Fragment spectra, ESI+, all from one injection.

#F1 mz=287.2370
287.236 1000 = C20H31O+ precursor
285.220 540
213.161 261 = C16H21+ (C4H10O lost)
147.117 259 = C11H15+
269.224 241 = C20H29+ (H2O lost)
227.180 236 = C17H23+ (C3H8O lost)
133.101 227 = C10H13+
171.117 219 = C13H15+
119.086 214 = C9H11+
157.101 204 = C12H13+
145.100 186 = C11H13+
107.087 157 = C8H11+
161.098 147
109.100 146 = C8H13+
Which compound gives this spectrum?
Ion formula C20H31O+; adduct and structure open. Eluted at 896 s.

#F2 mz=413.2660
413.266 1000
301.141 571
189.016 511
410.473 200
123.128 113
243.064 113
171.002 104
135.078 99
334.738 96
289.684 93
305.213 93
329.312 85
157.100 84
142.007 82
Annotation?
[M+Na]+ of C24H38O4; a weak lead is Diisooctyl phthalate, CC(C)CCCCCOC(=O)c1ccccc1C(=O)OCCCCCC(C)C or something close to it. Eluted at 663 s.

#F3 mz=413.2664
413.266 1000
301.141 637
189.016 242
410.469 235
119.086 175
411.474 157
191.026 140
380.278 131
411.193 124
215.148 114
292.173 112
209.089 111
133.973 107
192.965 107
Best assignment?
Ion formula probably C24H38NaO4+. Eluted at 902 s.

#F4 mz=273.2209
273.221 1000 = C19H29O+ precursor
201.165 367 = C15H21+ (C4H8O lost)
111.080 253 = C7H11O+
97.066 224 = C6H9O+
135.082 214 = C9H11O+
145.103 175 = C11H13+
155.082 170
230.172 167
129.069 160 = C10H9+
215.145 148 = C15H19O+ (C4H10 lost)
163.114 140
119.086 134 = C9H11+
217.159 130 = C15H21O+ (C4H8 lost)
133.100 126 = C10H13+
Which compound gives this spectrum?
Ion formula probably C19H29O+. Eluted at 902 s.

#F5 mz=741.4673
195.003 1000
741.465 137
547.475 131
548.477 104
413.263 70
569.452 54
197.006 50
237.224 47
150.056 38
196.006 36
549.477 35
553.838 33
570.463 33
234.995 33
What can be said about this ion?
Ion formula probably C38H71NaO10P+. Eluted at 1140 s.

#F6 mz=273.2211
273.220 1000 = C19H29O+ precursor
149.093 432
258.200 425
201.162 413 = C15H21+ (C4H8O lost)
111.079 346 = C7H11O+
145.102 299 = C11H13+
159.119 247 = C12H15+
97.064 216 = C6H9O+
136.083 212
163.109 206
107.086 170 = C8H11+
161.132 165 = C12H17+
119.084 140
131.082 131
Which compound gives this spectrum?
Ion formula C19H29O+; adduct and structure open. Eluted at 1141 s.

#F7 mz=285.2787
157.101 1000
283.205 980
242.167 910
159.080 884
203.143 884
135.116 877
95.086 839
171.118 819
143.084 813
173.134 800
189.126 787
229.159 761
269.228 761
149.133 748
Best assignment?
Ion formula probably C18H37O2+. This scan alone may not settle the call. Some main peaks are unassigned, so the spectrum may be mixed. Eluted at 1127 s.

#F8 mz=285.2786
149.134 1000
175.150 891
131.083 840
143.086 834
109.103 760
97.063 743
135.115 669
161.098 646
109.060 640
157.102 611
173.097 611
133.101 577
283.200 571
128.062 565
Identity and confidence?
Ion formula probably C18H37O2+. This scan alone may not settle the call. Some main peaks are unassigned, so the spectrum may be mixed. Eluted at 885 s.

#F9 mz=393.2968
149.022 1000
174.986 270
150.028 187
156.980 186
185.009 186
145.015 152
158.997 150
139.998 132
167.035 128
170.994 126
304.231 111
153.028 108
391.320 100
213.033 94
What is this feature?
Ion formula probably C22H42NaO4+. This scan alone may not settle the call. Some main peaks are unassigned, so the spectrum may be mixed. Eluted at 665 s.

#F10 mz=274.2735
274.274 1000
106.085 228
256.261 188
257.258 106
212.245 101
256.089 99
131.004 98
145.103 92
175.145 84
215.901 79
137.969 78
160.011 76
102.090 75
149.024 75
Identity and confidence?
Ion formula probably C16H36NO2+. Eluted at 836 s.

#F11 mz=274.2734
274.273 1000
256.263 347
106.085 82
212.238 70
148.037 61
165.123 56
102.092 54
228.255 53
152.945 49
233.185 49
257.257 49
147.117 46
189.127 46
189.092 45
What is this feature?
Ion formula probably C16H36NO2+. Eluted at 1077 s.

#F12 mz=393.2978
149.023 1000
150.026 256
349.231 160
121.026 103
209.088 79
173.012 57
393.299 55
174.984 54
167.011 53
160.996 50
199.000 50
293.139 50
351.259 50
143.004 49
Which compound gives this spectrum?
Ion formula probably C22H42NaO4+. This scan alone may not settle the call. Eluted at 664 s.

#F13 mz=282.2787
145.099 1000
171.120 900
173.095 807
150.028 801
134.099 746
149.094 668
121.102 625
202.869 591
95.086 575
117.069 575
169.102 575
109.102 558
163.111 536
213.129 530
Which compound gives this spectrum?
Ion formula probably C18H36NO+. This scan alone may not settle the call. Some main peaks are unassigned, so the spectrum may be mixed. Eluted at 1136 s.

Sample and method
Instrument: maXis
This injection: run type: blank
Study: Cave Bacteria Metabolic Profiling
Accession: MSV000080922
